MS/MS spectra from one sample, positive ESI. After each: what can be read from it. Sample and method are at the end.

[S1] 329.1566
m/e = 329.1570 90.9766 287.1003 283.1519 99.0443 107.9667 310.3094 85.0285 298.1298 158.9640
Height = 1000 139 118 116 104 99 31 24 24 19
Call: Best ion formula, uncertain: C14H26NaO7+. This ion alone may not settle the call. Eluted at 7.7 min.

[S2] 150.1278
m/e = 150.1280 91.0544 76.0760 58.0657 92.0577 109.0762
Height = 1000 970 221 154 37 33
label = [C10H16N+ (precursor)] [C7H7+ loss of C3H9N] - [C3H8N+ loss of C7H8] - -
Call: [M]+ of C10H16N; best candidate, uncertain: Benzyltrimethylammonium, C[N+](C)(C)Cc1ccccc1. Likely class: Benzene and substituted derivatives. Eluted at 7.7 min.
Possible structures for C10H16N [M]+ (probability): Benzyltrimethylammonium, C[N+](C)(C)Cc1ccccc1, p=63%; something else, p=37%

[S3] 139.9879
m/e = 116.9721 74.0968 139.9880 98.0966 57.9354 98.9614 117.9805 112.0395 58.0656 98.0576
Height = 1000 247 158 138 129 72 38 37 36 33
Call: Likely nickel adduct ion: NiC4H6N2+. Eluted at 7.7 min.

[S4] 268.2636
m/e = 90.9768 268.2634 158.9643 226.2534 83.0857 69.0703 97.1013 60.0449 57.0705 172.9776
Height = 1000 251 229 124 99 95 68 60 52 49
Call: Best ion formula, uncertain: C17H34NO+. Much of the strong signal is not assigned to this ion. Eluted at 7.7 min.

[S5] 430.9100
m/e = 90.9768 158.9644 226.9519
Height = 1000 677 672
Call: Likely inorganic or metal-containing ion. Eluted at 7.7 min.

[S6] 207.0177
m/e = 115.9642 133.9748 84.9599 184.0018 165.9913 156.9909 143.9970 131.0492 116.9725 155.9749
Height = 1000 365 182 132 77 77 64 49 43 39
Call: Likely inorganic or metal-containing ion. This scan alone may not settle the call. Eluted at 7.7 min.

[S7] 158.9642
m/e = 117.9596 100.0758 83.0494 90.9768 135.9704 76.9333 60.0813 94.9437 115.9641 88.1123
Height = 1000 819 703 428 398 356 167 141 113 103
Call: Likely inorganic or metal-containing ion. This scan alone may not settle the call. Eluted at 7.7 min.

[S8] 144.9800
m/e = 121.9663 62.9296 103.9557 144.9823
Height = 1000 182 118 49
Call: Likely inorganic or metal-containing ion. This scan alone may not settle the call. Eluted at 7.7 min.

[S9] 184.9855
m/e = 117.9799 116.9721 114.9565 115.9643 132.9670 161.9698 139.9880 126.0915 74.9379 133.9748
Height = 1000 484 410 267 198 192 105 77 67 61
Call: Likely inorganic or metal-containing ion. Eluted at 7.7 min.

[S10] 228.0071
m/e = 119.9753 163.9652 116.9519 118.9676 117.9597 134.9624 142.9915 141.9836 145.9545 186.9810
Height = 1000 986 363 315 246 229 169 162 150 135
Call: Likely inorganic or metal-containing ion. Eluted at 7.7 min.

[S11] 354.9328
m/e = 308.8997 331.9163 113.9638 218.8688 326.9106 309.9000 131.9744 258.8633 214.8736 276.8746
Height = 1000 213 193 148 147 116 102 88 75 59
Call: Likely inorganic or metal-containing ion. Eluted at 7.7 min.

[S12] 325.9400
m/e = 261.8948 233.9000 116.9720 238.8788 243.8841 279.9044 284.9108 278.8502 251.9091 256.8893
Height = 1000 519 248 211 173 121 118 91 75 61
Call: Likely inorganic or metal-containing ion. Eluted at 7.7 min.

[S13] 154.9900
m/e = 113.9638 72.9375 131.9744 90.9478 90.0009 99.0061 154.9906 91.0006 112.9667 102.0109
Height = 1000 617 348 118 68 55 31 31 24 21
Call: Likely inorganic or metal-containing ion. Eluted at 7.7 min.

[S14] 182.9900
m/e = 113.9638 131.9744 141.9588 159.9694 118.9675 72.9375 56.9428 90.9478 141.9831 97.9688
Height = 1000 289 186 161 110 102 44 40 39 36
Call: Likely inorganic or metal-containing ion. Eluted at 7.7 min.

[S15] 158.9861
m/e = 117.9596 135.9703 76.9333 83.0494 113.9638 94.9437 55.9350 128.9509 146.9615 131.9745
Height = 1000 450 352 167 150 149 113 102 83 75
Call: Likely inorganic or metal-containing ion. Eluted at 7.7 min.

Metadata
Species: Homo sapiens
Mass spectrometer: Q Exactive
Study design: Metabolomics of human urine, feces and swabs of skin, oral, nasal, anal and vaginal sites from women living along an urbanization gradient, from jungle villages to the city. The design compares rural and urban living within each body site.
Method: C18 positive ESI, Q Exactive
Clinical group: healthy
Material: urine
Extract: methanol
Dataset: Amerindians UrbanizationGradient
Keywords: feces, urine, skin, urban
